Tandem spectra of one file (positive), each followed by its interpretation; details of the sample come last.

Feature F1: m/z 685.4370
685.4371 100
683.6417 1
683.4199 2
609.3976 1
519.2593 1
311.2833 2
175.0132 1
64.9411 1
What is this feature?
The ion is C42H63NaO4P+. This ion alone may not settle the call. It comes off at 8.2 min.

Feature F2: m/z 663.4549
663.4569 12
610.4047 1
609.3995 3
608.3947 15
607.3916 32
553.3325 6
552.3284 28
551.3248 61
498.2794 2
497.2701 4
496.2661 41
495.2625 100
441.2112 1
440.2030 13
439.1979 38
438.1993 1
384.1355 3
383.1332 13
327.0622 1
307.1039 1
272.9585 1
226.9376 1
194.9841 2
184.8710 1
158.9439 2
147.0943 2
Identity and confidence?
The ion is C42H64O4P+. This scan alone may not settle the call. It comes off at 8.3 min.

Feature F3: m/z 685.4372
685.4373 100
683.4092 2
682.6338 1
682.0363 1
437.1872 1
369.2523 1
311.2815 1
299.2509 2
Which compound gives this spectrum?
Tentative composition C37H67O7P2+. This scan alone may not settle the call. It comes off at 7.3 min.

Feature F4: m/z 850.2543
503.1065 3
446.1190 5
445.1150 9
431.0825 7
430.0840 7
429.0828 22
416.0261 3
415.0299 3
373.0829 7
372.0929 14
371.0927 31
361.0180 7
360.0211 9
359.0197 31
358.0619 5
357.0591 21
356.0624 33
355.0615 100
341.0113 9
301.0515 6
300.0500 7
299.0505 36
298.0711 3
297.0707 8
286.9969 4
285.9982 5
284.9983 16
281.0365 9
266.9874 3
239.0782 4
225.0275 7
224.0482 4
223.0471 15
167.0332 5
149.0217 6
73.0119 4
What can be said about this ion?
Tentative composition C42H44NO18+. This ion alone may not settle the call. It comes off at 7.6 min.

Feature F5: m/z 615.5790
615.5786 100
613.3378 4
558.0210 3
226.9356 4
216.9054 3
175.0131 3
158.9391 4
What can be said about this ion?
Likely inorganic or metal-containing ion. This scan alone may not settle the call. Estimated probability 0.78. It comes off at 9.1 min.

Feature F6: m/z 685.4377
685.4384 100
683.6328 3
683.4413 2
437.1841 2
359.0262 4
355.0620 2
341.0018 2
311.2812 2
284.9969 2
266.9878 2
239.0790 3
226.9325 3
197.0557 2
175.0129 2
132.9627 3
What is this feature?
The ion is C42H63NaO4P+. This ion alone may not settle the call. It comes off at 8.9 min.

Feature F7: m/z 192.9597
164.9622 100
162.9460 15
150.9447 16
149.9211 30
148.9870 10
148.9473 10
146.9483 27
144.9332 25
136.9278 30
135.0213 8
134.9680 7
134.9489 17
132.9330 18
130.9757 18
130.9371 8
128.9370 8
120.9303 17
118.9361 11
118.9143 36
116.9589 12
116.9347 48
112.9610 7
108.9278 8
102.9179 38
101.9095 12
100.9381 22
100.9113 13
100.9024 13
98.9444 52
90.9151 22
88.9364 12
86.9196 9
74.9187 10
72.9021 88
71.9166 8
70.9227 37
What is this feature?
Likely inorganic or metal-containing ion. Estimated probability 0.80. It comes off at 9.5 min.

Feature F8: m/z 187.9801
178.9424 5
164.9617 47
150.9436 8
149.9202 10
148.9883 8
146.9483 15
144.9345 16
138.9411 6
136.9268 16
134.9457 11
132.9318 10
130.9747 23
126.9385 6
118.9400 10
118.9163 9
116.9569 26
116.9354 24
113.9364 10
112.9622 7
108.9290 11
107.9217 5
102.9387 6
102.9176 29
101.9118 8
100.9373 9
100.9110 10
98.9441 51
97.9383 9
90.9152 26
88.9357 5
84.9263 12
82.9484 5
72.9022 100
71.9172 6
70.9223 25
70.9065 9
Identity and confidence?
Likely inorganic or metal-containing ion. Estimated probability 0.80. It comes off at 9.5 min.

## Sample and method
Organism listed for the study: Skin microbe isolates
Mass spectrometer: impact HD
Material: culture extract of skin isolate
Medium: TSB
Setting: human skin isolate
Extract: SPE HLB, 100% MeOH elution
Study: Human Skin Microbiome Isolates
Keywords: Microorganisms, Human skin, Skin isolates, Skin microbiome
